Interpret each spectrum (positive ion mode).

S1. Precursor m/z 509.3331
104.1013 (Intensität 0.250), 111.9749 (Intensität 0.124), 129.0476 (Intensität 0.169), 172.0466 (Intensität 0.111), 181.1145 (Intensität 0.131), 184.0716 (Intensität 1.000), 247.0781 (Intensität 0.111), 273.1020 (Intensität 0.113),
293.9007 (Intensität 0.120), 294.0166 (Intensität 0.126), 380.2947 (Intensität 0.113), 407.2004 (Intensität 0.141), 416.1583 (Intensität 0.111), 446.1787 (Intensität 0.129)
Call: Ion formula probably C24H50N2O7P+. This scan alone may not settle the call. Elutes at 376 s.

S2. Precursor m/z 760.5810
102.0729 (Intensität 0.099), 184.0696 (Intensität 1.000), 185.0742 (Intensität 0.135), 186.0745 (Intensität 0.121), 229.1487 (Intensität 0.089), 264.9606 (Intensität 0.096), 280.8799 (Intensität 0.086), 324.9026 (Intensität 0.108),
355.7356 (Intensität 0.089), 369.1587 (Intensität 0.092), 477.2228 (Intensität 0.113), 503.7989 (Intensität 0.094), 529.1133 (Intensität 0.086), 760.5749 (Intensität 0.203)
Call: Ion formula probably C42H83NO8P+. Elutes at 377 s.

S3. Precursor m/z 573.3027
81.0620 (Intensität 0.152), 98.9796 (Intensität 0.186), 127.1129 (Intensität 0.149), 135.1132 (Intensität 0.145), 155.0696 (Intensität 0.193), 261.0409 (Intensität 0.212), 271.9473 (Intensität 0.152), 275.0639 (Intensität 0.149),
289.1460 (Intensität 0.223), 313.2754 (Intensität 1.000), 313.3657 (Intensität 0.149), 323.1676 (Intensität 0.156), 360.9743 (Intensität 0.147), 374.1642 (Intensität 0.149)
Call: Ion formula probably C25H50O12P+. This scan alone may not settle the call. Elutes at 391 s.

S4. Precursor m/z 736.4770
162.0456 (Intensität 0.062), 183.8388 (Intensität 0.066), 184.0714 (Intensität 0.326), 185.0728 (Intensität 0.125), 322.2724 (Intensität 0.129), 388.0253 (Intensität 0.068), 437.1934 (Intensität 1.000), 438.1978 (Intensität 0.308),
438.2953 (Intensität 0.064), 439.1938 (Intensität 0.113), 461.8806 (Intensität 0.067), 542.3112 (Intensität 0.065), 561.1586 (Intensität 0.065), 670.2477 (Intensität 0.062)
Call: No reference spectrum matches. Candidate ion formulas, none certain: C37H71NO11P+, score 0.11. Elutes at 391 s.

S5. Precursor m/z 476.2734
85.0952 (Intensität 0.129), 120.9610 (Intensität 0.214), 178.0775 (Intensität 0.133), 195.0006 (Intensität 0.295) = C3H9NaO6P+, 271.2163 (Intensität 0.135), 280.0177 (Intensität 0.139), 297.2260 (Intensität 0.131), 313.2724 (Intensität 0.981) = C19H37O3+,
335.2531 (Intensität 0.137) = C19H36NaO3+, 405.1652 (Intensität 0.148), 415.2155 (Intensität 0.166), 433.2328 (Intensität 1.000) = C19H39NaO7P+ (loss of C2H5N), 434.2311 (Intensität 0.505), 435.2400 (Intensität 0.202)
Call: A weak lead: LPE 16:0, C21H44NO7P, [M+Na]+. Estimated probability 0.62. Elutes at 402 s.

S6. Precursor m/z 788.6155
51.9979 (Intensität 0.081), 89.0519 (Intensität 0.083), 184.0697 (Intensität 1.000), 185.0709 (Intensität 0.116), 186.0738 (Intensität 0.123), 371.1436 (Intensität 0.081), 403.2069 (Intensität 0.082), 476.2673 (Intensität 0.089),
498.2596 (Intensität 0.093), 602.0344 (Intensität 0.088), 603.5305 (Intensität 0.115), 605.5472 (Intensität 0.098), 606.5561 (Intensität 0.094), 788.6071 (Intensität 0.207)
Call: Composition C44H87NO8P+; not identified further. Elutes at 402 s.

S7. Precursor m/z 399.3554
131.0811 (Intensität 0.099) = C5H11N2O2+, 212.9982 (Intensität 0.100), 219.0314 (Intensität 0.073), 222.0722 (Intensität 0.079), 242.1841 (Intensität 0.097), 244.8923 (Intensität 0.096), 281.0064 (Intensität 0.105), 296.0685 (Intensität 0.099),
296.2940 (Intensität 1.000) = C19H38NO+, 297.3031 (Intensität 0.223), 297.3492 (Intensität 0.073) = C21H45+, 298.3337 (Intensität 0.073), 319.7027 (Intensität 0.120), 381.3108 (Intensität 0.087)
Call: Likely formula C23H46N2O3 ([M+H]+, ion C23H47N2O3+). This scan alone may not settle the call. Estimated probability 0.90. Elutes at 403 s.
Chance of each structure for C23H46N2O3 [M+H]+: pendecamaine, CCCCCCCCCCCCCCCC(=O)NCCC[N+](C)(C)CC(=O)[O-]: 40%; none of these: 60%

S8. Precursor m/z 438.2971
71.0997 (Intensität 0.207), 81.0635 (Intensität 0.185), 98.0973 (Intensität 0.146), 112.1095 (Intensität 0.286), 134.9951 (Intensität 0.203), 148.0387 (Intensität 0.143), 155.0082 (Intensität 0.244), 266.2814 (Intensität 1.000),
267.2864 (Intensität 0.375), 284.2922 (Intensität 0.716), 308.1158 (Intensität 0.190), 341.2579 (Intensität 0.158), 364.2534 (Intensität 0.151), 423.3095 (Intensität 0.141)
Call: A weak lead: LPE O-16:1, C21H44NO6P, [M+H]+. Elutes at 415 s.

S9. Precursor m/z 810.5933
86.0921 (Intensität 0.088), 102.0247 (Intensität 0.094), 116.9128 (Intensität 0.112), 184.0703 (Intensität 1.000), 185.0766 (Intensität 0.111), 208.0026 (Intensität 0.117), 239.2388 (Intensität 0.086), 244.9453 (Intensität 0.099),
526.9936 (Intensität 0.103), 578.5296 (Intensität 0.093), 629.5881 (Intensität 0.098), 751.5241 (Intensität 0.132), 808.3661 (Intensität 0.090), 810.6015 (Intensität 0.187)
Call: Composition C46H85NO8P+; not identified further. This scan alone may not settle the call. Elutes at 417 s.

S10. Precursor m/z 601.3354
81.0618 (Intensität 0.174), 95.0787 (Intensität 0.113), 99.0387 (Intensität 0.098), 141.0695 (Intensität 0.108) = C11H9+, 142.9481 (Intensität 0.098), 184.0744 (Intensität 0.095), 261.0320 (Intensität 0.098), 303.1218 (Intensität 0.099),
321.2042 (Intensität 0.089) = C19H29O4+, 341.3040 (Intensität 1.000) = C21H41O3+, 342.3080 (Intensität 0.263), 343.3096 (Intensität 0.130), 485.2678 (Intensität 0.147) = C25H42O7P+, 544.3353 (Intensität 0.142)
Call: A weak lead: LPI 18:0, C27H53O12P, [M+H]+. Estimated probability 0.63. Elutes at 419 s.

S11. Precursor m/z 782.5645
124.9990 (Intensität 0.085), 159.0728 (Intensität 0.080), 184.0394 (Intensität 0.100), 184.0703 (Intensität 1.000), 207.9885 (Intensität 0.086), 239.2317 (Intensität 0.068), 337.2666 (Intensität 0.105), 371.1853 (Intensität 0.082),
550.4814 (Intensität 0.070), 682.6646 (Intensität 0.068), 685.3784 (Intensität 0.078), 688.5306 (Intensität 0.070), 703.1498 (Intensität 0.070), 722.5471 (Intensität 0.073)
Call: Ion formula probably C44H81NO8P+. Elutes at 425 s.

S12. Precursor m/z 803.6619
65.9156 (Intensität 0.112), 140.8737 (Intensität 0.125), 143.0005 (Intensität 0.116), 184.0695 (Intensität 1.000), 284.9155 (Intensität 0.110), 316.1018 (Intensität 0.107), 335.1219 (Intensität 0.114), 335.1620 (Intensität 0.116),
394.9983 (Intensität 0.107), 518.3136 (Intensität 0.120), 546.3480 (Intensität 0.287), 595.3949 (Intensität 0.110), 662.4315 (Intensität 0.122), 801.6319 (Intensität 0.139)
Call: Ion formula probably C45H92N2O7P+. Elutes at 436 s.

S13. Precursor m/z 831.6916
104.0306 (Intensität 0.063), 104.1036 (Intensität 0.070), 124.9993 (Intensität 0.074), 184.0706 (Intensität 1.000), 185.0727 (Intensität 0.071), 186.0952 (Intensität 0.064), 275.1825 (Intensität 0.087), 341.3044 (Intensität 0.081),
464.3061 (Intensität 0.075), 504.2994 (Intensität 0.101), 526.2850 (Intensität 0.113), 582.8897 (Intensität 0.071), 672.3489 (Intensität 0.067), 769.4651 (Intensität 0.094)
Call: Ion formula probably C47H96N2O7P+. Elutes at 439 s.

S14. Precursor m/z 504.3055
95.0807 (Intensität 0.090), 109.0958 (Intensität 0.078), 120.9621 (Intensität 0.191), 176.9861 (Intensität 0.102), 194.9982 (Intensität 0.256), 197.0026 (Intensität 0.079), 341.3042 (Intensität 0.465) = C21H41O3+, 342.3084 (Intensität 0.079),
443.2548 (Intensität 0.094) = C21H41NaO6P+ (loss of C2H7NO), 444.2580 (Intensität 0.083), 461.2635 (Intensität 1.000) = C21H43NaO7P+ (loss of C2H5N), 462.2648 (Intensität 0.232), 463.2706 (Intensität 0.108), 504.3066 (Intensität 0.117) = C23H48NNaO7P+ (precursor)
Call: A weak lead: LPE 18:0, C23H48NO7P, [M+Na]+. Estimated probability 0.61. Elutes at 440 s.

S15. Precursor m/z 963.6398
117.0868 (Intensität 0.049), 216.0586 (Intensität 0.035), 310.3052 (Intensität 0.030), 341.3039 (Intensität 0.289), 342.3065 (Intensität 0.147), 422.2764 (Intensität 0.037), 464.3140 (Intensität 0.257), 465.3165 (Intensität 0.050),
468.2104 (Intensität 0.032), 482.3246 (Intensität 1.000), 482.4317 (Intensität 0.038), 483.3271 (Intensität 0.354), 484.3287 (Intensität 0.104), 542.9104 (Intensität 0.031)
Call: Ion formula probably C46H97N2O14P2+. Likely class: Glycerophospholipids. Estimated probability 0.80. Elutes at 440 s.

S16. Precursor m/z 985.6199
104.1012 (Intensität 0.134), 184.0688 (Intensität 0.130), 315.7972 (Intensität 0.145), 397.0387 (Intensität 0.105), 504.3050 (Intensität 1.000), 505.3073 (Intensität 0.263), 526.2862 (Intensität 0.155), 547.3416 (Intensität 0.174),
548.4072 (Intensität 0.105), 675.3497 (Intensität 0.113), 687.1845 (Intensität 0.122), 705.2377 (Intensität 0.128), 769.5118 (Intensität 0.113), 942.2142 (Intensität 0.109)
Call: Ion formula probably C46H96N2NaO14P2+. This scan alone may not settle the call. Elutes at 443 s.

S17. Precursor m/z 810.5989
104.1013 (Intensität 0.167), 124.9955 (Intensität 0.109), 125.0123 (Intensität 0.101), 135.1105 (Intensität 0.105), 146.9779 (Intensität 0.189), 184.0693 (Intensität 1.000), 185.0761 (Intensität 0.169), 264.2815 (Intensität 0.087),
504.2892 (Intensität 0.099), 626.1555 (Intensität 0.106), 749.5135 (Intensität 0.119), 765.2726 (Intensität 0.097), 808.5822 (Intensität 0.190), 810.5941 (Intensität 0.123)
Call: Composition C46H85NO8P+; not identified further. Elutes at 449 s.

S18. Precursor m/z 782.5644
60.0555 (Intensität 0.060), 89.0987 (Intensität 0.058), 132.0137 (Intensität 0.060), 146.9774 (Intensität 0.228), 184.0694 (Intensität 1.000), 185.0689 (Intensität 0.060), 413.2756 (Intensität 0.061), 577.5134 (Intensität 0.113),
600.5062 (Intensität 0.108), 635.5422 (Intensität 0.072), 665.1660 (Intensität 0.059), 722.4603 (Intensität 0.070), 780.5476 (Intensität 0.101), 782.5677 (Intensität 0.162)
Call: Ion formula probably C42H82NNaO8P+. Likely class: Glycerophospholipids. Estimated probability 0.69. Elutes at 451 s.

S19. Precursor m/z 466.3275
85.0933 (Intensität 0.119), 104.0343 (Intensität 0.135) = C3H6NO3+, 109.0926 (Intensität 0.147), 130.0180 (Intensität 0.119), 267.1879 (Intensität 0.124), 294.3144 (Intensität 1.000) = C20H40N+, 295.3190 (Intensität 0.475), 312.3255 (Intensität 0.358) = C20H42NO+,
313.3282 (Intensität 0.224), 325.3107 (Intensität 0.128) = C21H41O2+, 328.3258 (Intensität 0.121), 392.2961 (Intensität 0.132), 393.1707 (Intensität 0.115), 448.3163 (Intensität 0.160) = C23H47NO5P+ (loss of H2O)
Call: Ion formula probably C23H49NO6P+. Likely class: Glycerophospholipids. Estimated probability 0.84. Elutes at 456 s.

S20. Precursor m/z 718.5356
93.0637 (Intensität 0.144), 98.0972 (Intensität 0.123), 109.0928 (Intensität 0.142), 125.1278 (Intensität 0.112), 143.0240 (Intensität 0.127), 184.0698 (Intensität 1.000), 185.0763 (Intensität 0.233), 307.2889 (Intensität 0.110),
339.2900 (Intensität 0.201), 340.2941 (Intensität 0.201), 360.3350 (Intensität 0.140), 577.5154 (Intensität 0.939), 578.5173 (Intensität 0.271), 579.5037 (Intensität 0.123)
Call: Composition C39H77NO8P+; not identified further. Elutes at 457 s.

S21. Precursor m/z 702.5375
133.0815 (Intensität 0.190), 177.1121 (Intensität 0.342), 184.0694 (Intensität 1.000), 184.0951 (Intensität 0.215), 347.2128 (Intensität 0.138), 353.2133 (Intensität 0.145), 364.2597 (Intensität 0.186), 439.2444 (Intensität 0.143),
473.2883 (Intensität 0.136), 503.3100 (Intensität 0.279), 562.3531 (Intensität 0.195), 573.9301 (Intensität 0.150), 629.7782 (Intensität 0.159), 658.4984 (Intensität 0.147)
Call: Ion formula probably C39H77NO7P+. This scan alone may not settle the call. Elutes at 465 s.

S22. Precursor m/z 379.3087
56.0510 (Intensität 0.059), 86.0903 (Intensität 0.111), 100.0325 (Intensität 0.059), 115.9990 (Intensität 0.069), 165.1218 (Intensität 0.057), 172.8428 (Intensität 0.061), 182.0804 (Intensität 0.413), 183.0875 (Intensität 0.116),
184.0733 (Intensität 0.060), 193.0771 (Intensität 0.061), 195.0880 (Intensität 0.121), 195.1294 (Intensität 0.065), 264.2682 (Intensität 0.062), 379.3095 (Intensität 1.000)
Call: Ion formula probably C24H40N2Na+. This scan alone may not settle the call. Elutes at 475 s.

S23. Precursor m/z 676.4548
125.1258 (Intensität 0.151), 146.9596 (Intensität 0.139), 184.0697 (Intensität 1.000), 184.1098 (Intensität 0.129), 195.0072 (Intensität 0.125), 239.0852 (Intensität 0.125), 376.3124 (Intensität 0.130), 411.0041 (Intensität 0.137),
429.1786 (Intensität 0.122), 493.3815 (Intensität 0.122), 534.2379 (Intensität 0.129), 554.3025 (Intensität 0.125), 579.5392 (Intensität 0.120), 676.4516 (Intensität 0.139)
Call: Ion formula probably C35H67NO9P+. Elutes at 476 s.

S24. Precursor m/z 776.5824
64.9476 (Intensität 0.098), 86.0899 (Intensität 0.208), 106.0559 (Intensität 0.102), 107.0799 (Intensität 0.101), 114.0547 (Intensität 0.108) = C5H8NO2+, 146.9874 (Intensität 0.107), 184.0711 (Intensität 1.000), 185.0748 (Intensität 0.154),
465.2260 (Intensität 0.097) = C21H38O9P+, 600.5050 (Intensität 0.112) = C35H71NO4P+, 604.5403 (Intensität 0.109) = C35H75NO4P+, 639.5771 (Intensität 0.101), 738.4315 (Intensität 0.099), 758.5719 (Intensität 0.098) = C42H81NO8P+ (loss of H2O)
Call: A weak lead: PC 34:1;O, C42H82NO9P, [M+H]+. This scan alone may not settle the call. Estimated probability 0.67. Elutes at 483 s.

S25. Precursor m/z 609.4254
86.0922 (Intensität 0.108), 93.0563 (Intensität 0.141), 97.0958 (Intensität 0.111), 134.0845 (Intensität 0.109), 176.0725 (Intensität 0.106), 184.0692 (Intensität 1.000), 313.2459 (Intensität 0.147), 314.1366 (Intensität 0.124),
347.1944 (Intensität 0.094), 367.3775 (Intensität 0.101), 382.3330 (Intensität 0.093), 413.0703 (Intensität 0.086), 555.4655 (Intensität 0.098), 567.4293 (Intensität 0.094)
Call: Ion formula probably C30H62N2O8P+. This scan alone may not settle the call. Elutes at 485 s.

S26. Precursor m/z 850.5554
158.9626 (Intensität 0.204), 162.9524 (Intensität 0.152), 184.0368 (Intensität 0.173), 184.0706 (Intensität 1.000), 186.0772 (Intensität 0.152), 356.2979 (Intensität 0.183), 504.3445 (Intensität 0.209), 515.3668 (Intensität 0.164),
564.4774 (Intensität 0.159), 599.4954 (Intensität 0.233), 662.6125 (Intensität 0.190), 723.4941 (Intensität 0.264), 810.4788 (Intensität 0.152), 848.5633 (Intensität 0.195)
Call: Ion formula probably C45H82NNaO10P+. This ion alone may not settle the call. Estimated probability 0.57. Elutes at 496 s.

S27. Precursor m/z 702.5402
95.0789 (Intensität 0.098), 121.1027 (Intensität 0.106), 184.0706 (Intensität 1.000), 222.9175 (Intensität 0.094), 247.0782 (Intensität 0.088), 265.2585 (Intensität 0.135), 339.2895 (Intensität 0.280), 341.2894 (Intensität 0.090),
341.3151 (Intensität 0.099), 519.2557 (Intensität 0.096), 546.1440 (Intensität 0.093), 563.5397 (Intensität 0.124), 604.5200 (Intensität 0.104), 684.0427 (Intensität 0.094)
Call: Ion formula probably C39H77NO7P+. Elutes at 500 s.

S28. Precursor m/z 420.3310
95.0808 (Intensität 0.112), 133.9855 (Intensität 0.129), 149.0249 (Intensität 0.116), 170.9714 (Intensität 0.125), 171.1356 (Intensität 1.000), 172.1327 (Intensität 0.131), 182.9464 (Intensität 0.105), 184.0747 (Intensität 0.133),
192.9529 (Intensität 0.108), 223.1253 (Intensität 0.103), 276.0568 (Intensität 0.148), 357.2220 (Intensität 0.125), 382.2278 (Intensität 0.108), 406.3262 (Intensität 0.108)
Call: Ion formula probably C22H46NO6+. Some main peaks are unassigned, so the spectrum may be mixed. Elutes at 516 s.

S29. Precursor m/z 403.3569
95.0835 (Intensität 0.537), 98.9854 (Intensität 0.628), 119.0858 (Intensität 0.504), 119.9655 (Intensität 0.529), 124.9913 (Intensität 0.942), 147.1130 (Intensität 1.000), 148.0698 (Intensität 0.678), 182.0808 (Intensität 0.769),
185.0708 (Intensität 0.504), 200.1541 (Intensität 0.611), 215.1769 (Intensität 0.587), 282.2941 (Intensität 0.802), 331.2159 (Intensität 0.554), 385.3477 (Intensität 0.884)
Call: Ion formula probably C27H47O2+. Some main peaks are unassigned, so the spectrum may be mixed. Elutes at 518 s.

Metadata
Study organism: Homo sapiens
MS platform: maXis
Preparation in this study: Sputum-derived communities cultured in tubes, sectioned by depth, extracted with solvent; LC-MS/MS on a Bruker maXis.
Material: sputum culture section
Treatment: tobramycin
Data set: 3D WinCF Tubes
MassIVE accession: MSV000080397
